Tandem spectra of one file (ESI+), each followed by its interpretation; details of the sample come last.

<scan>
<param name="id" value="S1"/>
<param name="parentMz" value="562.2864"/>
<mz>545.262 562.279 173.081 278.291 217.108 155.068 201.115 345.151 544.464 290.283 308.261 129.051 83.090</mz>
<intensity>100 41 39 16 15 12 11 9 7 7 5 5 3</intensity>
<ion>"C26H41O12+ loss of NH3" "" "C8H13O4+" "" "C10H17O5+" "" "" "" "" "C20H36N+" "C19H34NO2+" "" ""</ion>
</scan>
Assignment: Ion formula probably C26H44NO12+. It comes off at 11.1 min.

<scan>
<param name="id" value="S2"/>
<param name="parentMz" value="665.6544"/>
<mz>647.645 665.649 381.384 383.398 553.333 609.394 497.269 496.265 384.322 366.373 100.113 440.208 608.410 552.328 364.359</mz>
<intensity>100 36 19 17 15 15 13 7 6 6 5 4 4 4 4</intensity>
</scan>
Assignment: Precursor loses H2O to 647.645. Candidate ion formulas, none certain: C42H85N2O3+ (score 0.87, explains 45%); C47H85O+ (score 0.13, explains 18%). If right, neutral C42H84N2O3, [M+H]+. Assuming C42H85N2O3+: fragment formulas: 647.645 C42H83N2O2+, 383.398 C24H51N2O+, 381.384 C24H49N2O+, 366.373 C24H48NO+, 100.113 C6H14N+. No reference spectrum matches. It comes off at 11.0 min.

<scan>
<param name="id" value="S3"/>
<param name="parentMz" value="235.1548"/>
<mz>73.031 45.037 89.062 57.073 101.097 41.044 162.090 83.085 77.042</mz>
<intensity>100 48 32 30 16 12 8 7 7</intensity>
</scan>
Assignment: Ion formula probably C11H23O5+. Another ion of the same compound would help confirm this. Some main peaks are unassigned, so the spectrum may be mixed. It comes off at 11.0 min.

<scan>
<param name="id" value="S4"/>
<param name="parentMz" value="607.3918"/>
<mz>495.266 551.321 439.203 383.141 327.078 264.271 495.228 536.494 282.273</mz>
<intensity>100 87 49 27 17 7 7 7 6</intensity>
<ion>"C30H40O4P+ loss of C8H16" "" "C26H32O4P+ loss of C12H24" "C22H24O4P+" "C18H16O4P+" "" "" "" ""</ion>
</scan>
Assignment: Ion C38H56O4P+, likely [M+H]+ of C38H55O4P; structure open. It comes off at 10.9 min.
Chance of each structure for C38H55O4P [M+H]+: CC(C)(C)c1ccc(OP(=O)(Oc2ccc(C(C)(C)C)cc2C(C)(C)C)Oc2ccc(C(C)(C)C)cc2C(C)(C)C)cc1 (in silico): 16%; (2-tert-butylphenyl) bis(2,4-ditert-butylphenyl) phosphate, CC(C)(C)c1ccc(OP(=O)(Oc2ccccc2C(C)(C)C)Oc2ccc(C(C)(C)C)cc2C(C)(C)C)c(C(C)(C)C)c1: 4%; something else: 80%

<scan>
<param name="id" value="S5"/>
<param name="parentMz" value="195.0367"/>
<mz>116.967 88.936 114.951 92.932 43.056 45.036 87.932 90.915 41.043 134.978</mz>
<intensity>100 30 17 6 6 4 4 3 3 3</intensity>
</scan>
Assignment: Likely inorganic or metal-containing ion. It comes off at 11.0 min.

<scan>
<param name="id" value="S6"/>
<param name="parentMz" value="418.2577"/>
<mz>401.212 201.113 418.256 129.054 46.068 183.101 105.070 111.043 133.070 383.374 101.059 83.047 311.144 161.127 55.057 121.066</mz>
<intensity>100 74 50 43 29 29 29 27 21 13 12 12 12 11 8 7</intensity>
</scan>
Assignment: Fragments with one fitting formula: 121.066 C8H9O+, 105.070 C8H9+. No confident formula. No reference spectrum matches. It comes off at 10.9 min.

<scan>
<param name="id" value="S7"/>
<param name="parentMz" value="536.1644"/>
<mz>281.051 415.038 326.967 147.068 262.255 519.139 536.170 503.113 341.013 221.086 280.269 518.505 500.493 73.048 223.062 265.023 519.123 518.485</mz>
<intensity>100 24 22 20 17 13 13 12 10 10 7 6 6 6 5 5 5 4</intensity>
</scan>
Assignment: Likely siloxane background ion. It comes off at 11.0 min.

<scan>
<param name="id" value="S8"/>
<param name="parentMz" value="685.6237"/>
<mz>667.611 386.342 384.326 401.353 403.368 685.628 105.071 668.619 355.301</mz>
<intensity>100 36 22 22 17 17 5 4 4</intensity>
<ion>"C44H79N2O2+ loss of H2O" "C26H44NO+" "C26H42NO+" "C26H45N2O+" "C26H47N2O+" "precursor" "C8H9+" "" ""</ion>
</scan>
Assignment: Ion C44H81N2O3+, likely [M+H]+ of C44H80N2O3; structure open. Class: Fatty Acyls. It comes off at 10.9 min.
Chance of each structure for C44H80N2O3 [M+H]+: CCCCCCCCCCCCCCCCCC(=O)NCc1cccc(CNC(=O)CCCCCCCCCCC(O)CCCCCC)c1: 12%; CCCCCCCCCCCCCCCCCC(=O)NCc1cccc(CNC(=O)CCCCCCCCCCCCCCCCCO)c1 (in silico): 3%; something else: 85%

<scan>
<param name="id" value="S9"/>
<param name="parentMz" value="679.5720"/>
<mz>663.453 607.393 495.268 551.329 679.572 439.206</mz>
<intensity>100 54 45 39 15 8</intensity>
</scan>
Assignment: Ion formula probably C42H76N2NaO3+. Another ion of the same compound would help confirm this. Some main peaks are unassigned, so the spectrum may be mixed. It comes off at 10.9 min.

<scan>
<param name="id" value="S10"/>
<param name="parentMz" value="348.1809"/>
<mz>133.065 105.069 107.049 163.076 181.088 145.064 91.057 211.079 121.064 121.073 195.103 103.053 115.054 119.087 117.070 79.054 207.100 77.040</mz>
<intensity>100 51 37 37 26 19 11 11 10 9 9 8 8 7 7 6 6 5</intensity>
<ion>"C9H9O+" "C8H9+" "C7H7O+" "C10H11O2+ loss of C9H15NO3" "C10H13O3+ loss of C9H13NO2" "C10H9O+" "" "" "C8H9O+" "" "C11H15O3+ loss of C8H11NO2" "" "C9H7+" "C9H11+" "C9H9+" "C6H7+" "" ""</ion>
</scan>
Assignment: Ion C19H26NO5+, likely [M+NH4]+ of C19H22O5; structure open. It comes off at 11.1 min.
Chance of each structure for C19H22O5 [M+NH4]+: OCC(O)COc1ccc(Cc2ccc(OCC3CO3)cc2)cc1: 18%; OCC(O)COc1ccccc1Cc1ccccc1OCC1CO1: 6%; OCC(O)COc1ccccc1Cc1ccc(OCC2CO2)cc1: 5%; something else: 71%

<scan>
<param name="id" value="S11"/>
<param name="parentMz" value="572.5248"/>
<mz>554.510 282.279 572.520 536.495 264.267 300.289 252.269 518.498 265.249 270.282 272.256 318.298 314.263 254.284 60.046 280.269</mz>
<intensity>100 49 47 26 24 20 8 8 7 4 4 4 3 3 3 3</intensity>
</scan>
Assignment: Ion formula probably C34H70NO5+. Another ion of the same compound would help confirm this. It comes off at 10.9 min.

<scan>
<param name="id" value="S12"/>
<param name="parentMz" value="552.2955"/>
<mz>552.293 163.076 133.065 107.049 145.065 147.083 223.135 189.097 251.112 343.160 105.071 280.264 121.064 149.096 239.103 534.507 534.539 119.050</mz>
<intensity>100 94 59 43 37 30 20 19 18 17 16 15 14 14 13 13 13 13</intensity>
<ion>"precursor" "C10H11O2+" "C9H9O+" "C7H7O+" "C10H9O+" "" "" "" "C10H19O7+" "" "C8H9+" "C18H34NO+" "C8H9O+" "C10H13O+" "" "" "" "C8H7O+"</ion>
</scan>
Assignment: Ion formula probably C32H42NO7+. It comes off at 11.0 min.

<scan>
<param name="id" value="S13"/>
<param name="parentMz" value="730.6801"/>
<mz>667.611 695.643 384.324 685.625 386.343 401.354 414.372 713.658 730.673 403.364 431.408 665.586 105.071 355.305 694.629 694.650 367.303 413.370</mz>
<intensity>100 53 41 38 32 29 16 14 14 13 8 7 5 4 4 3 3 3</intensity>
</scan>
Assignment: Precursor loses NH3 to 713.658, H2O + NH3 to 695.643, C2H7N to 685.625. No confident formula. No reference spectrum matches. It comes off at 11.0 min.

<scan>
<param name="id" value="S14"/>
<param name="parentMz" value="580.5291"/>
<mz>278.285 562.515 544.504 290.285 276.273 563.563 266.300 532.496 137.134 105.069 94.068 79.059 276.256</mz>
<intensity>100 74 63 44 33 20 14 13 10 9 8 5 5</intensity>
<ion>"C19H36N+" "C36H68NO3+ loss of H2O" "" "C20H36N+" "" "" "" "" "C10H17+" "" "" "" ""</ion>
</scan>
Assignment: Likely the lipid Cer 36:2;O3 (C36H69NO4, [M+H]+). It comes off at 11.1 min.

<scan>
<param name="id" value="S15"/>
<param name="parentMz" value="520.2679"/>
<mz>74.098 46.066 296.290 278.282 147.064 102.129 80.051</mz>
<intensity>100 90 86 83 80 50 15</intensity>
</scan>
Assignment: Fragments with one fitting formula: 102.129 C6H16N+, 80.051 C5H6N+, 46.066 C2H8N+. No confident formula. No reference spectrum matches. It comes off at 11.1 min.

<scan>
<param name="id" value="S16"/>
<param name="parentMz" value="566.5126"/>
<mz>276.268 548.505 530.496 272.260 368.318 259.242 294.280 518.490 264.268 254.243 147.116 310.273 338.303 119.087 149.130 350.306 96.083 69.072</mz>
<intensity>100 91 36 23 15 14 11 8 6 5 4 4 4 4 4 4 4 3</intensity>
<ion>"C19H34N+" "C35H66NO3+ loss of H2O" "C35H64NO2+ loss of 2 H2O" "C16H34NO2+" "C22H42NO3+ loss of C13H26O" "C19H31+" "C19H36NO+" "C34H64NO2+ loss of CH4O2" "C18H34N+" "" "C11H15+" "" "" "" "" "" "" ""</ion>
</scan>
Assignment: Ion C35H68NO4+, likely [M+H]+ of C35H67NO4; structure open. Class: Sphingolipids. It comes off at 10.9 min.

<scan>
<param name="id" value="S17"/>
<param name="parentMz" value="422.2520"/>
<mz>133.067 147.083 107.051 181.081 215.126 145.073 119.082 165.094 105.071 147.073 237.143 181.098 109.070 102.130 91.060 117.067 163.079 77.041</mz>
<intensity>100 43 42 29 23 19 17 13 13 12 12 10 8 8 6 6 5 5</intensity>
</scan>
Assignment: Ion formula probably C23H36NO6+. Another ion of the same compound would help confirm this. Some main peaks are unassigned, so the spectrum may be mixed. It comes off at 11.0 min.

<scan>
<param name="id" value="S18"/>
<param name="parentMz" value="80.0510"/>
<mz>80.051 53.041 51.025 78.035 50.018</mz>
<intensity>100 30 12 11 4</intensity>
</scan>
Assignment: Ion formula C5H6N+; adduct and structure open. It comes off at 11.0 min.

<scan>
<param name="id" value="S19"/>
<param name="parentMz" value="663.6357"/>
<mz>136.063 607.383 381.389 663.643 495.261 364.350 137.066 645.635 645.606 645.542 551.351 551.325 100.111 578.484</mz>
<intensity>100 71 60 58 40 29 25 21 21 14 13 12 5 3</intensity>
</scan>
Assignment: Ion formula probably C42H83N2O3+. Another ion of the same compound would help confirm this. It comes off at 11.1 min.

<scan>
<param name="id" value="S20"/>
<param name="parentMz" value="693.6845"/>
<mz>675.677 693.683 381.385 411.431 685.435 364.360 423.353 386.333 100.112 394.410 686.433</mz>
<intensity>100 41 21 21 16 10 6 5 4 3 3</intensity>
<ion>"C44H87N2O2+ loss of H2O" "precursor" "C24H49N2O+" "C26H55N2O+" "" "C24H46NO+" "" "" "C6H14N+" "" ""</ion>
</scan>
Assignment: Ion formula probably C44H89N2O3+. It comes off at 10.9 min.

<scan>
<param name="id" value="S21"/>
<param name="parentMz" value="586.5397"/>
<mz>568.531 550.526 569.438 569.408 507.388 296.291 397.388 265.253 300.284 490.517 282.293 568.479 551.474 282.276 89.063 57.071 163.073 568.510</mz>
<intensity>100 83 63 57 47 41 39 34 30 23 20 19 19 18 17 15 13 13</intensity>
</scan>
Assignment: A weak lead: Cer 35:0;O4, C35H71NO5, [M+H]+. It comes off at 11.1 min.

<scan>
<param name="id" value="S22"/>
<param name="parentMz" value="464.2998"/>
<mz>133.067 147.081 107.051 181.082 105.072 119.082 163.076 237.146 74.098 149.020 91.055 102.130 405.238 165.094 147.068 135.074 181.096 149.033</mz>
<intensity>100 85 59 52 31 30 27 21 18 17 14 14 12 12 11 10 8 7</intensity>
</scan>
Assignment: Fragments with one fitting formula: 91.055 C7H7+, 74.098 C4H12N+. No confident formula. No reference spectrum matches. It comes off at 11.1 min.

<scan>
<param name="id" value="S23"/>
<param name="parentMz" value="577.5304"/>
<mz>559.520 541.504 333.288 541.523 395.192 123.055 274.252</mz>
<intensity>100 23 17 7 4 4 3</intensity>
<ion>"C36H67N2O2+ loss of H2O" "" "C21H37N2O+" "" "" "" ""</ion>
</scan>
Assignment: Ion formula probably C36H69N2O3+. It comes off at 11.1 min.
Chance of each structure for C36H68N2O3 [M+H]+: 2,3-bis(2-hydroxypentadecylamino)phenol, CCCCCCCCCCCCCC(O)CNc1cccc(O)c1NCC(O)CCCCCCCCCCCCC: 21%; something else: 79%

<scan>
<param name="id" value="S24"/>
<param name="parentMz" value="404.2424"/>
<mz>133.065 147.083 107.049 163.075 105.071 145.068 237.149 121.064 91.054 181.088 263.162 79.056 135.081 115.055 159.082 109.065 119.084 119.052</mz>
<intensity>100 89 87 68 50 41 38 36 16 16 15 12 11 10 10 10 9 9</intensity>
<ion>"C9H9O+" "" "C7H7O+" "C10H11O2+" "" "" "C14H21O3+ loss of C9H13NO2" "C8H9O+" "C7H7+" "" "" "" "C9H11O+" "C9H7+" "C11H11O+" "C7H9O+" "" ""</ion>
</scan>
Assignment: Ion C23H34NO5+, likely [M+H]+ of C23H33NO5; structure open. It comes off at 11.0 min.

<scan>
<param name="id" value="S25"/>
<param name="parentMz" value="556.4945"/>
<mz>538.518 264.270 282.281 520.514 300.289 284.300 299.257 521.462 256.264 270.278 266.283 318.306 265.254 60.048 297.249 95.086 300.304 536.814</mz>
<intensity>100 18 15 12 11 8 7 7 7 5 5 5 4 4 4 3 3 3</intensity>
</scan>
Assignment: Ion formula probably C33H66NO5+. Some main peaks are unassigned, so the spectrum may be mixed. It comes off at 11.0 min.

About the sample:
Mass spectrometer: TripleTOF 5600
Run type: pooled QC
Method: positive mode, TripleTOF 5600
Data set: Nitrogen deposition soil samples
Tags: untargeted soil metabolomics
Accession: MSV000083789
